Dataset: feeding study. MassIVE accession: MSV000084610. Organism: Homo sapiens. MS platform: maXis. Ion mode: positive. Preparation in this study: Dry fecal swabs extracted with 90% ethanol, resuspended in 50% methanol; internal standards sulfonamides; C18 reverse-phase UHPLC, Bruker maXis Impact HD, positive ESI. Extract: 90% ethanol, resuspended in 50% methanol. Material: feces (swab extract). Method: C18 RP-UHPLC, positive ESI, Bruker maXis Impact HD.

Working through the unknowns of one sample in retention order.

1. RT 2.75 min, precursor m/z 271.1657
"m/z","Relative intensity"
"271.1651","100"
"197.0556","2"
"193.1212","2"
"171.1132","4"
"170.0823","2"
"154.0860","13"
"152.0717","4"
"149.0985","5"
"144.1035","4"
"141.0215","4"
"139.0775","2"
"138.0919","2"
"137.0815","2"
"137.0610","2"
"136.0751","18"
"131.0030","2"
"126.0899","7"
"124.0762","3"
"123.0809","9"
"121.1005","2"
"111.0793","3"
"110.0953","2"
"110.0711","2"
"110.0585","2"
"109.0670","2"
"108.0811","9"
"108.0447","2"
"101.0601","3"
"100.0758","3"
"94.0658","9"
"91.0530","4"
Likely formula C13H22N2O4 ([M+H]+, ion C13H23N2O4+). Confidence 0.72.
Chance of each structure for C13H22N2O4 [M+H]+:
- O=C(O)CCCCN=CCC=NCCCCC(=O)O (in silico): 10%
- none of these: 90%
Assigned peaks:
- m/z 91.0530 C7H7+
- m/z 94.0658 C6H8N+
- m/z 100.0758 C5H10NO+
- m/z 101.0601 C5H9O2+
- m/z 108.0447 C6H6NO+
- m/z 108.0811 C7H10N+
- m/z 110.0585 C6H8NO+
- m/z 110.0953 C7H12N+
- m/z 111.0793 C7H11O+
- m/z 121.1005 C9H13+
- m/z 123.0809 C8H11O+
- m/z 124.0762 C7H10NO+
- m/z 126.0899 C7H12NO+
- m/z 136.0751 C8H10NO+
- m/z 137.0610 C8H9O2+
- m/z 138.0919 C8H12NO+
- m/z 139.0775 C8H11O2+
- m/z 144.1035 C7H14NO2+
- m/z 152.0717 C8H10NO2+
- m/z 154.0860 C8H12NO2+
- m/z 170.0823 C8H12NO3+
- m/z 171.1132 C8H15N2O2+
- m/z 193.1212 C12H17O2+ (CH6N2O2 lost)
- m/z 271.1651 precursor

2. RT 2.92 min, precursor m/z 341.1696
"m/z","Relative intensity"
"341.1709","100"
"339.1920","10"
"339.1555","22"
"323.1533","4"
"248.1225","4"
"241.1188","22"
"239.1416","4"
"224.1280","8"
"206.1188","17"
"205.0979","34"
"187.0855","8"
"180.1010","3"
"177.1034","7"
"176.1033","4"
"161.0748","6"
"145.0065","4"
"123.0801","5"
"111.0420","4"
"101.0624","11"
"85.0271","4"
Likely formula C16H24N2O6 ([M+H]+, ion C16H25N2O6+). A better scan would help confirm this. Confidence 0.81.
Assigned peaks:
- m/z 85.0271 C4H5O2+
- m/z 123.0801 C8H11O+
- m/z 177.1034 C10H13N2O+
- m/z 180.1010 C10H14NO2+
- m/z 187.0855 C11H11N2O+
- m/z 205.0979 C11H13N2O2+
- m/z 206.1188 C12H16NO2+
- m/z 224.1280 C12H18NO3+
- m/z 239.1416 C12H19N2O3+
- m/z 241.1188 C11H17N2O4+
- m/z 341.1709 precursor

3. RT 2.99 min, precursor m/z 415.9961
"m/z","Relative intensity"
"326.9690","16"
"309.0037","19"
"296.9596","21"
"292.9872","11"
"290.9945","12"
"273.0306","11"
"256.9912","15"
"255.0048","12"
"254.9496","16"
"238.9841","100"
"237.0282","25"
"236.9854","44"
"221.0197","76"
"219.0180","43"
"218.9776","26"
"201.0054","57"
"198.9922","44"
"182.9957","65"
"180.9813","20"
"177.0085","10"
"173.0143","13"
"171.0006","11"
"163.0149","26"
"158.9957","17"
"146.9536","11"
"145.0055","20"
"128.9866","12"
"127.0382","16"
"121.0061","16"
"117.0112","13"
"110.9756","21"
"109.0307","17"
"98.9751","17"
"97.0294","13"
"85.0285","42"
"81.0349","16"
Reads as metal adduct ion. Confidence 0.68.

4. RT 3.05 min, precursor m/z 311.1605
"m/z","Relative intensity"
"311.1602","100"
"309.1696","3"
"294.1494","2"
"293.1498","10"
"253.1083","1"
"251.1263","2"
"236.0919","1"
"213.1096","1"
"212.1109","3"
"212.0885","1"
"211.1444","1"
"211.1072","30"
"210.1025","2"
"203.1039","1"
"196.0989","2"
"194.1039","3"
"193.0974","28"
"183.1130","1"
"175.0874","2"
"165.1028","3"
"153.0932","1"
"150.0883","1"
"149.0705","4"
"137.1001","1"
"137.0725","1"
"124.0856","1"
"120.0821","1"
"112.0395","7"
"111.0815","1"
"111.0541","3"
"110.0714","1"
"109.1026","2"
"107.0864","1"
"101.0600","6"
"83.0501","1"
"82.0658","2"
Best ion formula, uncertain: C15H23N2O5+. Confidence 0.68.
Chance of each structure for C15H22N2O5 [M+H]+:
- 5-[[3-(4-carboxybutoxy)-2-pyridinyl]amino]pentanoic acid, O=C(O)CCCCNc1ncccc1OCCCCC(=O)O: 31%
- O=C(O)CCCCN(CCCCC(=O)O)c1ncccc1O (in silico): 3%
- none of these: 66%
Assigned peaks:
- m/z 82.0658 C5H8N+
- m/z 83.0501 C5H7O+
- m/z 101.0600 C5H9O2+
- m/z 109.1026 C8H13+
- m/z 111.0541 C5H7N2O+
- m/z 112.0395 C5H6NO2+
- m/z 137.0725 C7H9N2O+
- m/z 149.0705 C8H9N2O+
- m/z 165.1028 C9H13N2O+
- m/z 175.0874 C10H11N2O+
- m/z 183.1130 C9H15N2O2+
- m/z 193.0974 C10H13N2O2+
- m/z 194.1039 C7H16NO5+
- m/z 196.0989 C10H14NO3+
- m/z 211.1072 C10H15N2O3+
- m/z 236.0919 C12H14NO4+ (C3H9NO lost)
- m/z 251.1263 C14H19O4+ (CH4N2O lost)
- m/z 293.1498 C15H21N2O4+ (H2O lost)
- m/z 311.1602 precursor

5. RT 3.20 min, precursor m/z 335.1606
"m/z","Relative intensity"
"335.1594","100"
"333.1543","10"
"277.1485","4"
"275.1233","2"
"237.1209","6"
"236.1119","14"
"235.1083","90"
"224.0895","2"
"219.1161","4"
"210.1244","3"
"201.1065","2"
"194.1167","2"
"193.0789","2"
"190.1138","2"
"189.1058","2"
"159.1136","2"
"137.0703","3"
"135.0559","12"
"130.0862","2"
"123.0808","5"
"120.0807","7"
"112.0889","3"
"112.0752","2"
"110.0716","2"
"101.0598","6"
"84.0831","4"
Best ion formula, uncertain: C17H23N2O5+. Another ion of the same compound would help confirm this. Confidence 0.62.
Assigned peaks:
- m/z 101.0598 C5H9O2+
- m/z 120.0807 C8H10N+
- m/z 123.0808 C8H11O+
- m/z 135.0559 C7H7N2O+
- m/z 235.1083 C12H15N2O3+

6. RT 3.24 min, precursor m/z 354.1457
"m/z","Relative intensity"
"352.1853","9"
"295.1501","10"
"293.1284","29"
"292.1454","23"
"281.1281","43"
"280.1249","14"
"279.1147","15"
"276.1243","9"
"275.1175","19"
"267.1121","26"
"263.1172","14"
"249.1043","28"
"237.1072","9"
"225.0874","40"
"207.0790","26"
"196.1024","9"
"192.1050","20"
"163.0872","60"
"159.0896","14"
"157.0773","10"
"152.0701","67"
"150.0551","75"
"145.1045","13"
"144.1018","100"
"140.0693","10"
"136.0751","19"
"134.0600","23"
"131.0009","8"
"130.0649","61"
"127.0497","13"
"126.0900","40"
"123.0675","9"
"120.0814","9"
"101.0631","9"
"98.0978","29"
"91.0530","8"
Reads as metal adduct ion. Confidence 0.52.

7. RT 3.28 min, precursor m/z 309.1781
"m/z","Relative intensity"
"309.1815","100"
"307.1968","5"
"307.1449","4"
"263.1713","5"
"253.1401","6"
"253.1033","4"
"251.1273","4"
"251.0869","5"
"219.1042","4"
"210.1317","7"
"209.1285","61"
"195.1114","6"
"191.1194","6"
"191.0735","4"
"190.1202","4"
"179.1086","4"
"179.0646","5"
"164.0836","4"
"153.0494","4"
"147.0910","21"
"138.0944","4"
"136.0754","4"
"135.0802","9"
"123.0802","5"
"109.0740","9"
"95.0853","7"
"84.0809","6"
Low-mass fragments fit 84.0809 C5H10N+. Ranked ion formulas (unconfirmed): C16H25N2O4+, score 0.26.

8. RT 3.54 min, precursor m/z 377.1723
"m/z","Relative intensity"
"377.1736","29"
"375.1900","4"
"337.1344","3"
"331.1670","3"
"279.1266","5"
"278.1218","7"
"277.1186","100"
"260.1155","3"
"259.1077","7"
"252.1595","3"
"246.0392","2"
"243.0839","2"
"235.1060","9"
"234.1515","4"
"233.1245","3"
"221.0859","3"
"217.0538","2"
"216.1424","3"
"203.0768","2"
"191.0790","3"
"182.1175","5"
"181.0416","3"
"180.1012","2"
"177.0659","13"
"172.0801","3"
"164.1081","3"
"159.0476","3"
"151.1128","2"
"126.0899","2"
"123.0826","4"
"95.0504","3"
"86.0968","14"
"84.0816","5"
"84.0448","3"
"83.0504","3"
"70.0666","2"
Low-mass fragments fit 86.0968 C5H12N+. Ranked ion formulas (unconfirmed): C16H29N2O6S+, score 0.19.
